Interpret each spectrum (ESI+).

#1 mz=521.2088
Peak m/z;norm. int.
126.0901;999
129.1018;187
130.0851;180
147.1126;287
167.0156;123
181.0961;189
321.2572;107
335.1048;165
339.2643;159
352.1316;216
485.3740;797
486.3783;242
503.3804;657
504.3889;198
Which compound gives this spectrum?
By mass alone: 130.0851 C6H12NO2+, 129.1018 C6H13N2O+, 126.0901 C7H12NO+. Retention 4.7 min.

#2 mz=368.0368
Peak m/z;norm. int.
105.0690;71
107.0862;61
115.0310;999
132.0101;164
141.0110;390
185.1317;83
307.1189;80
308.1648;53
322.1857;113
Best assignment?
Likely formula C14H13N3O5S2 ([M+H]+, ion C14H14N3O5S2+). Retention 4.8 min.
Peak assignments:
- 105.0690 C8H9+
- 115.0310 C4H7N2S+
- 132.0101 C4H6NO2S+
- 141.0110 C5H5N2OS+
Ranked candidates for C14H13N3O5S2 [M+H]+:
- 5'-Hydroxy meloxicam, Cc1cnc(NC(=O)C2=C(O)c3c(O)cccc3S(=O)(=O)N2C)s1 (11%)
- Cc1cnc(NC(=O)C2=C(O)c3cc(O)ccc3S(=O)(=O)N2C)s1 (in silico) (3%)
- other (86%)

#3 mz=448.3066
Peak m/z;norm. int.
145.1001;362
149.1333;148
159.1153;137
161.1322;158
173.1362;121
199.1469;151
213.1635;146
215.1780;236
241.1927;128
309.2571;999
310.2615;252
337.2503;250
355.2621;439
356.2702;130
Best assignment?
Tentative composition C26H42NO5+. A better scan would help confirm this. Retention 5.0 min.

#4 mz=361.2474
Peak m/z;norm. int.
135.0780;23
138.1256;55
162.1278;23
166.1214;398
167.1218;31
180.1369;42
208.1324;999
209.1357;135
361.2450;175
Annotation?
Likely formula C21H32N2O3 ([M+H]+, ion C21H33N2O3+). Retention 5.3 min.
Peak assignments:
- 138.1256 C9H16N+
- 166.1214 C10H16NO+
- 180.1369 C11H18NO+
- 208.1324 C12H18NO2+
- 361.2450 C21H33N2O3+ (precursor)
Ranked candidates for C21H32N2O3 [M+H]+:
- O=C(CN1CC2(CCCCC2)CC1=O)CN1CC2(CCCCC2)CC1=O (in silico) (13%)
- other (87%)

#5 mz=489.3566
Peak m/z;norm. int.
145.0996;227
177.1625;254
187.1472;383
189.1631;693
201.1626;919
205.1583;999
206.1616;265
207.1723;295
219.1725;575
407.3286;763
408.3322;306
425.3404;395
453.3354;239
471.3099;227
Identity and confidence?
Ion formula C30H49O5+; adduct and structure open. Retention 5.4 min.
Peak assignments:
- 145.0996 C11H13+
- 177.1625 C13H21+
- 187.1472 C14H19+
- 189.1631 C14H21+
- 201.1626 C15H21+
- 207.1723 C14H23O+
- 219.1725 C15H23O+
- 407.3286 C29H43O+

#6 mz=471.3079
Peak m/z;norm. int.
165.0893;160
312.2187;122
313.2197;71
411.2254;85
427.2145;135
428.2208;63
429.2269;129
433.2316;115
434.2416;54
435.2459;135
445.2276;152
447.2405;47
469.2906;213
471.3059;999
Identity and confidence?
Ion formula C27H44NaO5+; adduct and structure open. This ion alone may not settle the call. Retention 5.7 min.

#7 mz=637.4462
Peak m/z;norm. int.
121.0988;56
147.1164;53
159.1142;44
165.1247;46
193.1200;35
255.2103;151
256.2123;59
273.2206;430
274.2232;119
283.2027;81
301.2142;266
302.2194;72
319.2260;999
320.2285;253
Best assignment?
Tentative composition C40H61O6+. This ion alone may not settle the call. Retention 5.8 min.

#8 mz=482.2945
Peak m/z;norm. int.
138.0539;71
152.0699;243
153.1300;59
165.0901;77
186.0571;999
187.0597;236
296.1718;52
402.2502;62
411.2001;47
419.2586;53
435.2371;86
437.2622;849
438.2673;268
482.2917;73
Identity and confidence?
By mass alone: 165.0901 C10H13O2+, 152.0699 C8H10NO2+, 138.0539 C7H8NO2+. Retention 5.8 min.

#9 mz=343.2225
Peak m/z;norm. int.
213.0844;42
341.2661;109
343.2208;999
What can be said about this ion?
Tentative composition C20H32NaO3+. A better scan would help confirm this. Retention 7.2 min.

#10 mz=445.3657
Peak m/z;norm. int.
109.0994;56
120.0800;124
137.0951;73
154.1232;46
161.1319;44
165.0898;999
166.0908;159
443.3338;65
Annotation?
Formula candidates: C29H49O3+ 0.37. By mass alone: 137.0951 C9H13O+, 120.0800 C8H10N+. Retention 7.3 min.

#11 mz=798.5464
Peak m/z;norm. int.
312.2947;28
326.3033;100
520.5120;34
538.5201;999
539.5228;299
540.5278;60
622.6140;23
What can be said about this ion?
Tentatively the lipid PI-Cer 34:0;O3 (C40H80NO12P, [M+H]+). Retention 7.4 min.
Peak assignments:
- 326.3033 C20H40NO2+

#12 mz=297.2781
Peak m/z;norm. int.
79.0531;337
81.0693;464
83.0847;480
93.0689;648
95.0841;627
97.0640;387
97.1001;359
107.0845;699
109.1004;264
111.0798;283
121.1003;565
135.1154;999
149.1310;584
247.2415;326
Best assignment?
Likely formula C19H36O2 ([M+H]+, ion C19H37O2+). Class: Fatty Acyls. Retention 7.9 min.
Peak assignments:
- 79.0531 C6H7+
- 81.0693 C6H9+
- 83.0847 C6H11+
- 93.0689 C7H9+
- 95.0841 C7H11+
- 97.0640 C6H9O+
- 97.1001 C7H13+
- 107.0845 C8H11+
- 109.1004 C8H13+
- 111.0798 C7H11O+
- 121.1003 C9H13+
- 135.1154 C10H15+
- 149.1310 C11H17+

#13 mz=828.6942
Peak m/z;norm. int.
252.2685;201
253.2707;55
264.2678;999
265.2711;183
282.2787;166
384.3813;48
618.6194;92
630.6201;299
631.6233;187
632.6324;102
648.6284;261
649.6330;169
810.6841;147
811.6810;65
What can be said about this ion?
Tentative composition C48H94NO9+. A better scan would help confirm this. Retention 9.8 min.

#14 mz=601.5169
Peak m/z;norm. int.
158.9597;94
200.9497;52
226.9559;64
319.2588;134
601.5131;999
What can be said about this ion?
Tentative composition C39H69O4+. A better scan would help confirm this. Retention 10.3 min.

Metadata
Sample origin: Homo sapiens
Instrument: maXis
Study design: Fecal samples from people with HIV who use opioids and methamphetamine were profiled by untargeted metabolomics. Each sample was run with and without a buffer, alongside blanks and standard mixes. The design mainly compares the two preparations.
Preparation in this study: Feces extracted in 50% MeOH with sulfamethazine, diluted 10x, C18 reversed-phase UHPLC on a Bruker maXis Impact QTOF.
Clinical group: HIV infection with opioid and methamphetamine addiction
Material: feces
Extract: 50% methanol
Method: C18 RP-UHPLC, Bruker maXis Impact
Treatment: no buffer
Title: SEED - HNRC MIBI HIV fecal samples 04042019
Tags: CMI, SEED, HIV, fecal, Human
MassIVE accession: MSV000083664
